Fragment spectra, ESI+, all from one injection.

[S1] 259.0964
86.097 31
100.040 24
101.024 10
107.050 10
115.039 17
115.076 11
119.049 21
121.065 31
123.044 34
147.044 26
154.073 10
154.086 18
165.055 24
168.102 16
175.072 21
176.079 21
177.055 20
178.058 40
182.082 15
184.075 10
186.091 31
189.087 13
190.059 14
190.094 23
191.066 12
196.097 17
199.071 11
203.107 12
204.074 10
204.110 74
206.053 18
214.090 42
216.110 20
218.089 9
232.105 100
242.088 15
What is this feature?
Low-mass fragments fit 154.086 C8H12NO2+, 123.044 C7H7O2+, 121.065 C8H9O+, 100.040 C4H6NO2+, 86.097 C5H12N+. No confident formula. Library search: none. Eluted at 9.7 min.

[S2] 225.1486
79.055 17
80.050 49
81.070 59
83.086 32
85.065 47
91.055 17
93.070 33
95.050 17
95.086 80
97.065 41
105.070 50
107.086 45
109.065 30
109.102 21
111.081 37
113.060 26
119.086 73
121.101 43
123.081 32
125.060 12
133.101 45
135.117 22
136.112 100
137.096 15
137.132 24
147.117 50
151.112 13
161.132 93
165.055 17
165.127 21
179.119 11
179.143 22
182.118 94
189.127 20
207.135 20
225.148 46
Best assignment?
Losses from the precursor: 2 H2O to 189.127, CH2O2 to 179.143, C2H4O2 to 165.127, CH2O2 + H2O to 161.132. Likely formula C13H20O3 ([M+H]+, ion C13H21O3+). Eluted at 9.8 min.

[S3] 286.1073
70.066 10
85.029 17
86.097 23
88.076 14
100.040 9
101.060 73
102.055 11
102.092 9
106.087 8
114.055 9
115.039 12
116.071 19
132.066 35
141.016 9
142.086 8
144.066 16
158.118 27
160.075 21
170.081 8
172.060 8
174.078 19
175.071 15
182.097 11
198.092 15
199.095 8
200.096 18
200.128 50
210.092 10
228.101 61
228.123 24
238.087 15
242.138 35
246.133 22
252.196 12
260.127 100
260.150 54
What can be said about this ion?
Tentative composition C16H16NO4+. This ion alone may not settle the call. Some main peaks are unassigned, so the spectrum may be mixed. Eluted at 9.8 min.

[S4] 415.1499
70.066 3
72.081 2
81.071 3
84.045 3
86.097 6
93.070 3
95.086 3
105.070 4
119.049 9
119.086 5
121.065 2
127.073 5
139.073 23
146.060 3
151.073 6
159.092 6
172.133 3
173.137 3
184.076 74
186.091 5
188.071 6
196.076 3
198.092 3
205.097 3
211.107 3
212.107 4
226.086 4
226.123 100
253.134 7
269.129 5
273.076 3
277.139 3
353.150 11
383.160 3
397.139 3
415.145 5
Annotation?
Low-mass fragments fit 159.092 C10H11N2+, 119.086 C9H11+, 86.097 C5H12N+. No confident formula. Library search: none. Eluted at 9.8 min.

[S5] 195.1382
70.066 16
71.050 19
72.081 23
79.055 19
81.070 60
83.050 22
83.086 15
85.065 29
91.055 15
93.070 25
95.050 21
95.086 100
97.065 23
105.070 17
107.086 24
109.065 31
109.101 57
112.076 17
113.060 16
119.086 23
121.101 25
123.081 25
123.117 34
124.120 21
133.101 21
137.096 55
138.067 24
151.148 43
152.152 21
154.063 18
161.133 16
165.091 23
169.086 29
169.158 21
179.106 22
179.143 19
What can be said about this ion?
Losses from the precursor: CO2 to 151.148. Low-mass fragments fit 151.148 C11H19+, 137.096 C9H13O+, 109.101 C8H13+, 95.086 C7H11+, 81.070 C6H9+. No confident formula. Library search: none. Eluted at 9.7 min.

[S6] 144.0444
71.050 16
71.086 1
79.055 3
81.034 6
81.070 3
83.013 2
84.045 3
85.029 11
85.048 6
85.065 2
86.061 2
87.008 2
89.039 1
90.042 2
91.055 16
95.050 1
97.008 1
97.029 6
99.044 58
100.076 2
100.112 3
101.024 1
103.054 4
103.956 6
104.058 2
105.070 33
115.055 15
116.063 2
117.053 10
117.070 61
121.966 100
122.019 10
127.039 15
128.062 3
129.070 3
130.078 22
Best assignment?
Tentative composition C9H6NO+. The call may need more than this one scan. Some main peaks are unassigned, so the spectrum may be mixed. Eluted at 9.8 min.

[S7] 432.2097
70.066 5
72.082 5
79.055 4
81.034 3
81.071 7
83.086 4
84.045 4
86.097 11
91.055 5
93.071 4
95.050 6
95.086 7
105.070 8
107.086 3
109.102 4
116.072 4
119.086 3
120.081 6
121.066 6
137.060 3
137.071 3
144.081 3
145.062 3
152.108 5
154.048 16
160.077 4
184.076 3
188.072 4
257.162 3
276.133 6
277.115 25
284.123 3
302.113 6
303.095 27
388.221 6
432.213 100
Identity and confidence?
Losses from the precursor: CO2 to 388.221. Likely formula C20H31N3O6 ([M+Na]+, ion C20H31N3NaO6+). Eluted at 9.8 min.

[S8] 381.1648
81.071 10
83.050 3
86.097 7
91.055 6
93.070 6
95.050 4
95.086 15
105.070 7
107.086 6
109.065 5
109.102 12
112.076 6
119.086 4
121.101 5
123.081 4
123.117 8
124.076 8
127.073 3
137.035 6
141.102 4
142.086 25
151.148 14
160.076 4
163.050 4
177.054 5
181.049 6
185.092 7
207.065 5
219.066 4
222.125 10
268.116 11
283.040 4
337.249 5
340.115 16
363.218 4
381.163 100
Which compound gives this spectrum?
Low-mass fragments fit 151.148 C11H19+, 142.086 C7H12NO2+, 109.102 C8H13+, 95.086 C7H11+, 81.071 C6H9+. No confident formula. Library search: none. Eluted at 9.8 min.

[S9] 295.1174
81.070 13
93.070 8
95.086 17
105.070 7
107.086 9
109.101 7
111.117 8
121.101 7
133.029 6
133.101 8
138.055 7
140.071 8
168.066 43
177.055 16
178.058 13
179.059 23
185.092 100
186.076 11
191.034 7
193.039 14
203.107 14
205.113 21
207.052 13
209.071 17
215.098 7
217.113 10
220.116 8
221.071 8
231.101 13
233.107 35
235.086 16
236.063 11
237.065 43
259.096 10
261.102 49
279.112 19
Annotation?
Reads as calcium adduct ion (CaC10H22N3O3Na+). Eluted at 9.7 min.

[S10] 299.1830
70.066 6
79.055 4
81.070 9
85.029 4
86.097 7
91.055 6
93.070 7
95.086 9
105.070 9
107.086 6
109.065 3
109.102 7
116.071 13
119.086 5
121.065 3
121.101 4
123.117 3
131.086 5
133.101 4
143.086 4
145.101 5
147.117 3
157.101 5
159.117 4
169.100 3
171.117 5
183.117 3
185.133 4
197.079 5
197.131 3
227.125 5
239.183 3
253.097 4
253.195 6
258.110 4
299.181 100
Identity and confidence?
Low-mass fragments fit 105.070 C8H9+, 95.086 C7H11+, 93.070 C7H9+, 86.097 C5H12N+, 81.070 C6H9+. No confident formula. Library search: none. Eluted at 9.8 min.

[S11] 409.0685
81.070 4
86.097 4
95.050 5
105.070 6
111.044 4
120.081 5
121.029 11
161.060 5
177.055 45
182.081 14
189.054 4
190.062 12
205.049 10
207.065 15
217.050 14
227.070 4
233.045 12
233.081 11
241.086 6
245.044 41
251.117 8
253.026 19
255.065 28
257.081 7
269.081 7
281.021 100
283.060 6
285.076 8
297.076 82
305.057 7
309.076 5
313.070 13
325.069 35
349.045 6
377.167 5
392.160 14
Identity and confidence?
Reads as metal adduct ion. Eluted at 9.8 min.

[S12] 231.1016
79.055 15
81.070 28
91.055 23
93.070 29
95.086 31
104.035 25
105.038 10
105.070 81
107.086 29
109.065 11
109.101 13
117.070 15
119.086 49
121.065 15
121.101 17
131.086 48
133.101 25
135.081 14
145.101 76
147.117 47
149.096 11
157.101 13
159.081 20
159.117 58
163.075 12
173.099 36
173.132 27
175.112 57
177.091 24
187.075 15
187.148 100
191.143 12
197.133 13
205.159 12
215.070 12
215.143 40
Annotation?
Losses from the precursor: C2H2O3 to 157.101, C3H2O3 to 145.101. Fragments: 159.117 C12H15+, 145.101 C11H13+, 105.070 C8H9+. Tentative composition C14H15O3+. Eluted at 9.7 min.

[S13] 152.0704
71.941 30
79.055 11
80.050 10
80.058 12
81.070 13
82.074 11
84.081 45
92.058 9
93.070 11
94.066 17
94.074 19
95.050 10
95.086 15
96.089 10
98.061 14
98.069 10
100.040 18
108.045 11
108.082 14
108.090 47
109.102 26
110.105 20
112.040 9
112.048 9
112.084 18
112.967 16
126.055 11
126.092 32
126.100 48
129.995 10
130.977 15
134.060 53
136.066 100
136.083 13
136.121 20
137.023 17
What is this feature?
Losses from the precursor: H2O to 134.060, CO2 to 108.082. Tentative composition C8H10NO2+. Some main peaks are unassigned, so the spectrum may be mixed. Eluted at 9.7 min.

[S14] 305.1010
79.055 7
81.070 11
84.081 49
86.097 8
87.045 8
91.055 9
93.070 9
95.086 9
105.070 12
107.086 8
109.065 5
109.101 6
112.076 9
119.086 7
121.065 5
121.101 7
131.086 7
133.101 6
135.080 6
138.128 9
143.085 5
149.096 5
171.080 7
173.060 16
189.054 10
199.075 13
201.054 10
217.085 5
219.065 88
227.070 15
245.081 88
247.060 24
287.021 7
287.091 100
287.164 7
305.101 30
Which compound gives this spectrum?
Losses from the precursor: H2O to 287.091, C2H4O2 to 245.081, C5H8O4 to 173.060. Low-mass fragments fit 112.076 C6H10NO+, 105.070 C8H9+, 93.070 C7H9+, 84.081 C5H10N+, 81.070 C6H9+. Formula candidates: C11H18ClN4O4+ (100% of fragment height). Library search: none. Eluted at 9.8 min.

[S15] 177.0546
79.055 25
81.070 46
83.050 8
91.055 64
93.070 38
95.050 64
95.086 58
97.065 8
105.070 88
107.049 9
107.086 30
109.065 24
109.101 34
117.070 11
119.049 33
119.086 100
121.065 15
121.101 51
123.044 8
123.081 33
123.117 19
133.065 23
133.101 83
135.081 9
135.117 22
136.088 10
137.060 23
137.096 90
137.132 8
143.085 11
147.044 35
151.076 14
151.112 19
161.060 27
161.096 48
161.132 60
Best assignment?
Losses from the precursor: CH2O to 147.044, CO2 to 133.065, C3H2O3 to 91.055. Main product ions: 147.044 C9H7O2+, 119.049 C8H7O+, 105.070 C8H9+, 95.050 C6H7O+, 93.070 C7H9+, 91.055 C7H7+. Ion formula C10H9O3+; adduct and structure open. Some main peaks are unassigned, so the spectrum may be mixed. Eluted at 9.8 min.

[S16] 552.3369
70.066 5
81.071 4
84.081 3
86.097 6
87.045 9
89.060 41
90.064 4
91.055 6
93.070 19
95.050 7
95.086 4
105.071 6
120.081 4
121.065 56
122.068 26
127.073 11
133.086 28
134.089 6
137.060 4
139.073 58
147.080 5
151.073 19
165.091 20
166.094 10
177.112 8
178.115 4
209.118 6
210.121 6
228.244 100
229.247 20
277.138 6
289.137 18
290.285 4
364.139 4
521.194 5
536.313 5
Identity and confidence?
Ion formula C26H50NO11+; adduct and structure open. A better scan would help confirm this. Eluted at 9.7 min.

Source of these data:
Organism listed for the study: Streptomyces
Instrument: Q Exactive
Extract: methanol
Data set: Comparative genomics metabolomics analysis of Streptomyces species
